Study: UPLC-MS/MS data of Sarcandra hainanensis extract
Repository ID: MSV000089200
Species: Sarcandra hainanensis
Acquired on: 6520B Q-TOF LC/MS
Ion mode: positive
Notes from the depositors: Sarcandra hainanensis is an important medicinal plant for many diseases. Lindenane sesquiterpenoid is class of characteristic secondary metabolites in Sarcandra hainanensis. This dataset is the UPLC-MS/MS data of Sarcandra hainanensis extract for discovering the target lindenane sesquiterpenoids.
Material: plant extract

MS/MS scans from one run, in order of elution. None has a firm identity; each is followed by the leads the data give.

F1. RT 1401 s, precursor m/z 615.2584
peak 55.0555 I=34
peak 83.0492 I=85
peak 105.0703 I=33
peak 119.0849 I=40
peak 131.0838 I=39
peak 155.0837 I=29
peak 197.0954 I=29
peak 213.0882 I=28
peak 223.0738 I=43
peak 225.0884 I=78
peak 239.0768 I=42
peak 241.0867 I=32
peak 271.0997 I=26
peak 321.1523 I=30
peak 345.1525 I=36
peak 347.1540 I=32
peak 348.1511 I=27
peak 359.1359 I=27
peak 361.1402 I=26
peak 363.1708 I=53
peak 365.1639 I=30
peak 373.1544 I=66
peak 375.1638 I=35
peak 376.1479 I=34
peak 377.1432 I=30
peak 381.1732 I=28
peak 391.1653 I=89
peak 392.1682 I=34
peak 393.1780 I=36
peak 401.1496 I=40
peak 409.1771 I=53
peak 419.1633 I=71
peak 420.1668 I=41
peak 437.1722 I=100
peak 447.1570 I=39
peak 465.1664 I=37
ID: Ion C36H39O9+, likely [M+H]+ of C36H38O9; structure open. Likely class: Prenol lipids. A better scan would help confirm this. Confidence 0.79.
Peak formulas, by exact mass: 83.0492: C5H7O+ | 105.0703: C8H9+ | 119.0849: C9H11+ | 131.0838: C10H11+ | 155.0837: C12H11+ | 197.0954: C14H13O+ | 223.0738: C15H11O2+ | 239.0768: C8H15O8+ | 271.0997: C9H19O9+ | 321.1523: C14H25O8+ | 345.1525: C16H25O8+ | 348.1511: C26H20O+• | 361.1402: C23H21O4+ | 363.1708: C27H23O+ | 373.1544: C28H21O+ | 375.1638: C17H27O9+ | 376.1479: C20H24O7+• | 391.1653: C28H23O2+ | 409.1771: C28H25O3+ | 419.1633: C29H23O3+ | 420.1668: C29H24O3+• | 437.1722: C29H25O4+ | 465.1664: C30H25O5+

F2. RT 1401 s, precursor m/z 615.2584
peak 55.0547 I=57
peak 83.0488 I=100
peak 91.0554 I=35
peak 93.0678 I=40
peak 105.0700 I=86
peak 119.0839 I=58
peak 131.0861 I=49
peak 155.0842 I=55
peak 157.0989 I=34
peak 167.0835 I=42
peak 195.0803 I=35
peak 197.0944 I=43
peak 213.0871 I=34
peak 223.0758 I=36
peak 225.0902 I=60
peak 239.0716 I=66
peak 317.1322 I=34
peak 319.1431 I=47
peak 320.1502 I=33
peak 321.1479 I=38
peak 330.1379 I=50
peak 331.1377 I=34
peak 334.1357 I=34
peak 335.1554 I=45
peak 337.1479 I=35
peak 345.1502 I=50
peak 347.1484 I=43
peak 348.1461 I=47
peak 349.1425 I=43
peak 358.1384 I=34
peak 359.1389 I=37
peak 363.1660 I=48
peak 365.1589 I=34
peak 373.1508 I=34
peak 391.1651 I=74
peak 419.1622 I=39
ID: Ion C36H39O9+, likely [M+H]+ of C36H38O9; structure open. Likely class: Prenol lipids. A better scan would help confirm this. Confidence 0.78.
Peak formulas, by exact mass: 55.0547: C4H7+ | 83.0488: C5H7O+ | 105.0700: C8H9+ | 119.0839: C9H11+ | 131.0861: C10H11+ | 155.0842: C12H11+ | 167.0835: C13H11+ | 195.0803: C14H11O+ | 197.0944: C14H13O+ | 223.0758: C15H11O2+ | 317.1322: C25H17+ | 321.1479: C21H21O3+ | 330.1379: C26H18+• | 331.1377: C15H23O8+ | 334.1357: C25H18O+• | 337.1479: C14H25O9+ | 345.1502: C16H25O8+ | 347.1484: C19H23O6+ | 349.1425: C22H21O4+ | 358.1384: C20H22O6+• | 359.1389: C27H19O+ | 363.1660: C16H27O9+ | 365.1589: C19H25O7+ | 391.1651: C28H23O2+ | 419.1622: C29H23O3+

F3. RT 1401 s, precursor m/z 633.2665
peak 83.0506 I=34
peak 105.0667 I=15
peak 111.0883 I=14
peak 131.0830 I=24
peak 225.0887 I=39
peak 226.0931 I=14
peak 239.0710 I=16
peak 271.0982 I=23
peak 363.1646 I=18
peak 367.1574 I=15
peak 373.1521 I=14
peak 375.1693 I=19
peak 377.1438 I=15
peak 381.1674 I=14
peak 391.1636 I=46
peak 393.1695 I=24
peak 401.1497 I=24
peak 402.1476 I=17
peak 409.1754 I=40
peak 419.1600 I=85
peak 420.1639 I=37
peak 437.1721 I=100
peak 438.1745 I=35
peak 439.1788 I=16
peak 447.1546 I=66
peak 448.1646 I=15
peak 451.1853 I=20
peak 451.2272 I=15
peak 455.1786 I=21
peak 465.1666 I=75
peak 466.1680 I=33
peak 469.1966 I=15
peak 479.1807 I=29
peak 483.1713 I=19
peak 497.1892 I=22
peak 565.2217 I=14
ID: Ion formula probably C36H41O10+. Another ion of the same compound would help confirm this. Much of the strong signal is not assigned to this ion.

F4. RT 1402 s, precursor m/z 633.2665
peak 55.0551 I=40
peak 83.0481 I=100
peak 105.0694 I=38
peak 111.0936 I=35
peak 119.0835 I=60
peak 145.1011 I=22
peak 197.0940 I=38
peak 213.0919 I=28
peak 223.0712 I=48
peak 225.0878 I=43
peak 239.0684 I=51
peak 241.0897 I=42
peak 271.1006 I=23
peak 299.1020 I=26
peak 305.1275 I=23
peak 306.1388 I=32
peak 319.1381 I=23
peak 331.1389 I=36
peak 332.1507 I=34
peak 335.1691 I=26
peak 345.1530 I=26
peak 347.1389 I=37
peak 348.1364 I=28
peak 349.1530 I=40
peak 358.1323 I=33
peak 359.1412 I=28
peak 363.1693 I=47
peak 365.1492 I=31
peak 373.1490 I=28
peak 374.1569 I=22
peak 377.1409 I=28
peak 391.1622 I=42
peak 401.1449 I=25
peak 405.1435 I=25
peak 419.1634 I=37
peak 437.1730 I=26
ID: Ion formula probably C36H41O10+. Another ion of the same compound would help confirm this. Confidence 0.83.
Peak formulas, by exact mass: 55.0551: C4H7+ | 83.0481: C5H7O+ | 105.0694: C8H9+ | 145.1011: C11H13+ | 197.0940: C14H13O+ | 239.0684: C15H11O3+ | 241.0897: C8H17O8+ | 271.1006: C9H19O9+ | 306.1388: C24H18+• | 319.1381: C14H23O8+ | 331.1389: C15H23O8+ | 335.1691: C15H27O8+ | 345.1530: C16H25O8+ | 347.1389: C26H19O+ | 348.1364: C22H20O4+• | 365.1492: C26H21O2+ | 373.1490: C17H25O9+ | 374.1569: C17H26O9+• | 377.1409: C16H25O10+ | 401.1449: C18H25O10+ | 437.1730: C29H25O4+

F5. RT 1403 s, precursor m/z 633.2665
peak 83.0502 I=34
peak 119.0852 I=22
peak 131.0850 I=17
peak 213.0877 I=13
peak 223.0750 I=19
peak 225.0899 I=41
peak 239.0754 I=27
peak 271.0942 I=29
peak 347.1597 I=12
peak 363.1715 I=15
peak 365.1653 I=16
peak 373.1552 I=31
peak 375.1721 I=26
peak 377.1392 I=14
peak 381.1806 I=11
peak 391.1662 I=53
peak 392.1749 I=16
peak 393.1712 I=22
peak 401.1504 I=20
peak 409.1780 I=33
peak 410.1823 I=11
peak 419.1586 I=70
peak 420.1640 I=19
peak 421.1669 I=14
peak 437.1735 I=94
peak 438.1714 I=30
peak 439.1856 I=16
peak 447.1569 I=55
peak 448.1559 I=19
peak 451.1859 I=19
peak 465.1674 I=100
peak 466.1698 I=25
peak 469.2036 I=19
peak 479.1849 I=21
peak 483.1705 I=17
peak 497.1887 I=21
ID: Ion formula probably C36H41O10+. Another ion of the same compound would help confirm this.

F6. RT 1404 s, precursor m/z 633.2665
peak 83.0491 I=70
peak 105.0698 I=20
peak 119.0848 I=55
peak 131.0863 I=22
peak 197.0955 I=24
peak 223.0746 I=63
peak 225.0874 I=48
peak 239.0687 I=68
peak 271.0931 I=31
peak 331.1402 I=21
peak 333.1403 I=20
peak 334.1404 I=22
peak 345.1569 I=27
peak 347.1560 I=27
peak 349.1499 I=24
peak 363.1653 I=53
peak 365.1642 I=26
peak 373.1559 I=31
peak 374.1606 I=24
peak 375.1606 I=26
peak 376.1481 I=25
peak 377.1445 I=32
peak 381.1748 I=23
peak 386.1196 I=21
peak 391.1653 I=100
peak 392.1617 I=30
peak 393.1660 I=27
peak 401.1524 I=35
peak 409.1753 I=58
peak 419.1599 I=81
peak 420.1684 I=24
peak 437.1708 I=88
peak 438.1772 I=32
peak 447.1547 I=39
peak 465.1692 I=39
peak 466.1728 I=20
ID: Ion formula probably C36H41O10+. Another ion of the same compound would help confirm this. Confidence 0.80.
Peak formulas, by exact mass: 83.0491: C5H7O+ | 105.0698: C8H9+ | 119.0848: C9H11+ | 197.0955: C14H13O+ | 223.0746: C15H11O2+ | 239.0687: C15H11O3+ | 271.0931: C16H15O4+ | 334.1404: C18H22O6+• | 349.1499: C15H25O9+ | 363.1653: C16H27O9+ | 375.1606: C17H27O9+ | 376.1481: C20H24O7+• | 377.1445: C16H25O10+ | 381.1748: C16H29O10+ | 386.1196: C17H22O10+• | 391.1653: C28H23O2+ | 392.1617: C24H24O5+• | 393.1660: C24H25O5+ | 409.1753: C28H25O3+ | 420.1684: C29H24O3+• | 437.1708: C29H25O4+ | 438.1772: C29H26O4+• | 466.1728: C30H26O5+•

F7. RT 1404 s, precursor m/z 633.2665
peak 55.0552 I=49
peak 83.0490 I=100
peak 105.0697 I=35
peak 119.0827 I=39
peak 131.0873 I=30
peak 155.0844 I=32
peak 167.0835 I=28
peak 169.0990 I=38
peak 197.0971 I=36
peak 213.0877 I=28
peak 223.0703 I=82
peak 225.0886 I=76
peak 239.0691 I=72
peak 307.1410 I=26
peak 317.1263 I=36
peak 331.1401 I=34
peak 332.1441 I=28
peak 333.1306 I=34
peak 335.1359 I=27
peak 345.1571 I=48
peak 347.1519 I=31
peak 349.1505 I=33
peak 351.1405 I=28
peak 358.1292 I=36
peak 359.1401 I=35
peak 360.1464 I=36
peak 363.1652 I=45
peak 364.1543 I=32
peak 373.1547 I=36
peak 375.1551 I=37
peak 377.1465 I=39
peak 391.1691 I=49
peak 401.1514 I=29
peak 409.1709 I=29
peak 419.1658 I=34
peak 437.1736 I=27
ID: Fragments with one fitting formula: 155.0844 C12H11+, 105.0697 C8H9+, 55.0552 C4H7+.

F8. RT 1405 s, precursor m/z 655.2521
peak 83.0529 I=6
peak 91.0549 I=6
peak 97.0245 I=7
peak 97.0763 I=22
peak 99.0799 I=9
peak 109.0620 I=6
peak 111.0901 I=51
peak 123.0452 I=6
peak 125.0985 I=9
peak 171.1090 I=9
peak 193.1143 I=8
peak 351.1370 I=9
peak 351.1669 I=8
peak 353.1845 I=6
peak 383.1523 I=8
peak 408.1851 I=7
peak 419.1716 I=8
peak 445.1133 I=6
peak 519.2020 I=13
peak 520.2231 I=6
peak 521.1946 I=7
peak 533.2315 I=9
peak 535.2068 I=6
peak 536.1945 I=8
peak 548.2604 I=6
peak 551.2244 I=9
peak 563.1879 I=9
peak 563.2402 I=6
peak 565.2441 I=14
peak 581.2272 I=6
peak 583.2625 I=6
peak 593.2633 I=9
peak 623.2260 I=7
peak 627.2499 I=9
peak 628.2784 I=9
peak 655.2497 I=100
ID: Neutral losses: CH4O to 623.2260. Fragments with one fitting formula: 97.0763 C5H9N2+, 91.0549 C7H7+.

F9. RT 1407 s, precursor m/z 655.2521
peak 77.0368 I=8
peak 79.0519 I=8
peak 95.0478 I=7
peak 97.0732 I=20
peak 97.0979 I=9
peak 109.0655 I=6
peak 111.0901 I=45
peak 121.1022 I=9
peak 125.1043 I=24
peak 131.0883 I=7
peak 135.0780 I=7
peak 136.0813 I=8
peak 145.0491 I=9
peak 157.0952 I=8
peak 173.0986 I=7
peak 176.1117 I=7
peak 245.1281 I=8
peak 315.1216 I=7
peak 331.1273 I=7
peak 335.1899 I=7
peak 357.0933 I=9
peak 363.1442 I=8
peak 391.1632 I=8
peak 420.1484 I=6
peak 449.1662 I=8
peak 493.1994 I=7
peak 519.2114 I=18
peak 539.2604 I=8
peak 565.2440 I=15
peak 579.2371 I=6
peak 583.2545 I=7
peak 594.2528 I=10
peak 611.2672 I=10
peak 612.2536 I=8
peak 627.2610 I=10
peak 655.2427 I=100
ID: Neutral losses: C6H10O5 to 493.1994. Fragments with one fitting formula: 109.0655 C7H9O+.

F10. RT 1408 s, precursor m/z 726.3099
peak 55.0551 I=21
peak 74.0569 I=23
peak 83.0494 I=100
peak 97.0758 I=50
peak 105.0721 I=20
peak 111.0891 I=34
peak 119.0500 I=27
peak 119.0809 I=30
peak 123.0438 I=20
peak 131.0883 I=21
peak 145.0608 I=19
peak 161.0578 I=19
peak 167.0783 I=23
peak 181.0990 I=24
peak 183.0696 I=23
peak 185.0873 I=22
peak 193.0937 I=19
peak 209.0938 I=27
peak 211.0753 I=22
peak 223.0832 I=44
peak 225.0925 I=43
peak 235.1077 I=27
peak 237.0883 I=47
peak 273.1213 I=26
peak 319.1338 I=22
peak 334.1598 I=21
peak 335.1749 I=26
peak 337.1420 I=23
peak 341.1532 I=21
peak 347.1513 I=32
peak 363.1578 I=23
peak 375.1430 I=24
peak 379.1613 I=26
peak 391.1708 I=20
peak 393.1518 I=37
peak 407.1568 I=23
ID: Fragments with one fitting formula: 97.0758 C5H9N2+, 83.0494 C5H7O+, 55.0551 C4H7+.

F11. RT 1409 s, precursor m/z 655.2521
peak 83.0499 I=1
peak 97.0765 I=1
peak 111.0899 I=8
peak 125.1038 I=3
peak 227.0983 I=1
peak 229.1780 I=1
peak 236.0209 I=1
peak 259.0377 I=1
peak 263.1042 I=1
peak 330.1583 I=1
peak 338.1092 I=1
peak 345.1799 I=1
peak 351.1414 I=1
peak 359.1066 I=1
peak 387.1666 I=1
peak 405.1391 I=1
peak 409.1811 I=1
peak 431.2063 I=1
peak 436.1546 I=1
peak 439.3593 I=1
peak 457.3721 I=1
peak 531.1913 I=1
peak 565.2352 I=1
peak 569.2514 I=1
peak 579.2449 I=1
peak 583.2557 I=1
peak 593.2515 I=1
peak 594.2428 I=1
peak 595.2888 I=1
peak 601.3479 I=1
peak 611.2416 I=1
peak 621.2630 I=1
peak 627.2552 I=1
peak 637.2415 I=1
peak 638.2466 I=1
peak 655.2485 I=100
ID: Neutral losses: H2O to 637.2415, CO to 627.2552. Fragments with one fitting formula: 97.0765 C5H9N2+, 83.0499 C5H7O+.

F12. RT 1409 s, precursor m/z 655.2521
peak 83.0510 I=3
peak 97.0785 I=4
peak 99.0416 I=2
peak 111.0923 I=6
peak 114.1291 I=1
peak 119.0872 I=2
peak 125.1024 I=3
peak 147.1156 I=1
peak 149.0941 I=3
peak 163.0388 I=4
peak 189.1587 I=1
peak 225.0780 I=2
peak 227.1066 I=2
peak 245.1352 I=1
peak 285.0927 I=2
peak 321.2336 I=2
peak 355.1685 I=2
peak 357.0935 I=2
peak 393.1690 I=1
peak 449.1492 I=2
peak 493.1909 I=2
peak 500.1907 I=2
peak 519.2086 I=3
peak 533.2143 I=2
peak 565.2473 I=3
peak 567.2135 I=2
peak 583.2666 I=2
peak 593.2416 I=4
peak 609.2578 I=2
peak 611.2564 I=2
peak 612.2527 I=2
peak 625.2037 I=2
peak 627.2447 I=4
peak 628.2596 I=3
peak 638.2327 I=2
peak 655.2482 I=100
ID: Fragments with one fitting formula: 111.0923 C6H11N2+.

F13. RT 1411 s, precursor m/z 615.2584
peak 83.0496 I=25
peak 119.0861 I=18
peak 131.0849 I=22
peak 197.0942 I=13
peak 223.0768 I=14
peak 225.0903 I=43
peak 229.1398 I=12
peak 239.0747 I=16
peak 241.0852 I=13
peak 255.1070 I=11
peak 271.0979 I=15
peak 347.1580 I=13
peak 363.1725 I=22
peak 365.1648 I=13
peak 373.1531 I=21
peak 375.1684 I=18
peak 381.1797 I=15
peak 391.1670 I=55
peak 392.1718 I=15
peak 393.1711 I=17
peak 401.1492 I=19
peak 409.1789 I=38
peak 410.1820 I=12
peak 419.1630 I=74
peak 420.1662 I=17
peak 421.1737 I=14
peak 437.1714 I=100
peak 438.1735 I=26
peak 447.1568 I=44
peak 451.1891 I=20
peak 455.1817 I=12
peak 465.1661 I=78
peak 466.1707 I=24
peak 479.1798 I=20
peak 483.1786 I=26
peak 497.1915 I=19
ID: Ion C36H39O9+, likely [M+H]+ of C36H38O9; structure open. Likely class: Prenol lipids. Confidence 0.84.
Peak formulas, by exact mass: 83.0496: C5H7O+ | 119.0861: C9H11+ | 131.0849: C10H11+ | 197.0942: C14H13O+ | 239.0747: C8H15O8+ | 241.0852: C15H13O3+ | 255.1070: C9H19O8+ | 363.1725: C27H23O+ | 391.1670: C28H23O2+ | 409.1789: C28H25O3+ | 419.1630: C29H23O3+ | 437.1714: C29H25O4+ | 451.1891: C30H27O4+ | 455.1817: C29H27O5+ | 465.1661: C30H25O5+ | 479.1798: C31H27O5+ | 483.1786: C30H27O6+ | 497.1915: C31H29O6+

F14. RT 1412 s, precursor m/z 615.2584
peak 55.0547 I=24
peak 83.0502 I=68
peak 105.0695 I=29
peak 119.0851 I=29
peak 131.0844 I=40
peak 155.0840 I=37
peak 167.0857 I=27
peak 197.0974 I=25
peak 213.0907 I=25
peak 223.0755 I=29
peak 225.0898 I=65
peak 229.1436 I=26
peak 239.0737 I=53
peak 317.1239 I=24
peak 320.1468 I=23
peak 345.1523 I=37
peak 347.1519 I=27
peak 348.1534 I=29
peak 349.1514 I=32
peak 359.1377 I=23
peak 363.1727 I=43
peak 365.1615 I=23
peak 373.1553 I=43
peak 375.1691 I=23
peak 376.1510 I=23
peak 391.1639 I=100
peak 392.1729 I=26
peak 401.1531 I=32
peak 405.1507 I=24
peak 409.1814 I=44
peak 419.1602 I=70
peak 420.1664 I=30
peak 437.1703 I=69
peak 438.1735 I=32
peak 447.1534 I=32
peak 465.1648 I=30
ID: Ion C36H39O9+, likely [M+H]+ of C36H38O9; structure open. Likely class: Prenol lipids. A better scan would help confirm this. Confidence 0.80.
Peak formulas, by exact mass: 55.0547: C4H7+ | 105.0695: C8H9+ | 119.0851: C9H11+ | 131.0844: C10H11+ | 155.0840: C12H11+ | 167.0857: C13H11+ | 213.0907: C14H13O2+ | 223.0755: C15H11O2+ | 229.1436: C12H21O4+ | 239.0737: C8H15O8+ | 317.1239: C14H21O8+ | 345.1523: C16H25O8+ | 348.1534: C19H24O6+• | 363.1727: C27H23O+ | 373.1553: C28H21O+ | 376.1510: C20H24O7+• | 392.1729: C28H24O2+• | 405.1507: C21H25O8+ | 409.1814: C21H29O8+ | 419.1602: C29H23O3+ | 437.1703: C29H25O4+ | 465.1648: C30H25O5+

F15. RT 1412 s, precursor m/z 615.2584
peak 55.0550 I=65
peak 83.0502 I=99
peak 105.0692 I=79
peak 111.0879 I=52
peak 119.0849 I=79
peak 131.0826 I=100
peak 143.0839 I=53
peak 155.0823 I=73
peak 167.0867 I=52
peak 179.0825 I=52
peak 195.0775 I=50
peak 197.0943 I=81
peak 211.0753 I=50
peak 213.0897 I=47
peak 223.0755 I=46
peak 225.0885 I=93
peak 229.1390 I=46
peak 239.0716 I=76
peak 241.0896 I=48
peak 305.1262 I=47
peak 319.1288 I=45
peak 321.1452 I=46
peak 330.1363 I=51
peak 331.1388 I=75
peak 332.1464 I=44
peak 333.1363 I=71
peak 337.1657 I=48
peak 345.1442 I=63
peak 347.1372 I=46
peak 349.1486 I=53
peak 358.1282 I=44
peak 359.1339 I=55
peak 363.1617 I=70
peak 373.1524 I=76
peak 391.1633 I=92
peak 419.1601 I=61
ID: Ion C36H39O9+, likely [M+H]+ of C36H38O9; structure open. Likely class: Prenol lipids. A better scan would help confirm this. Confidence 0.80.
Peak formulas, by exact mass: 55.0550: C4H7+ | 105.0692: C8H9+ | 119.0849: C9H11+ | 143.0839: C11H11+ | 197.0943: C14H13O+ | 211.0753: C14H11O2+ | 213.0897: C14H13O2+ | 223.0755: C15H11O2+ | 241.0896: C8H17O8+ | 319.1288: C21H19O3+ | 321.1452: C21H21O3+ | 330.1363: C26H18+• | 331.1388: C15H23O8+ | 332.1464: C15H24O8+• | 345.1442: C23H21O3+ | 349.1486: C15H25O9+ | 359.1339: C16H23O9+ | 363.1617: C16H27O9+ | 419.1601: C29H23O3+

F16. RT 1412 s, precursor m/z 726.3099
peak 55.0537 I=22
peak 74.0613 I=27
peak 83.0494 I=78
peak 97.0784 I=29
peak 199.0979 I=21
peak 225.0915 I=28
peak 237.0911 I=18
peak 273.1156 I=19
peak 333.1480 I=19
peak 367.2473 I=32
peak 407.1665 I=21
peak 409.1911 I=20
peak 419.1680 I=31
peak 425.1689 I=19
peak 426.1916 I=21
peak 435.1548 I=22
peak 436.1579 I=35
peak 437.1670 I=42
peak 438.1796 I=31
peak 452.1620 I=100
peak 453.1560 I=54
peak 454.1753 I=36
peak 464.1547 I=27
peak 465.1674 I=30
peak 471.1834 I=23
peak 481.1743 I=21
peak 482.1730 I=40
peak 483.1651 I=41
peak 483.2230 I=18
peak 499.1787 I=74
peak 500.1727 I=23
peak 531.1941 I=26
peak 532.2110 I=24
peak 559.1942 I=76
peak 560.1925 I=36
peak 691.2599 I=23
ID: Fragments with one fitting formula: 83.0494 C5H7O+, 55.0537 C4H7+.
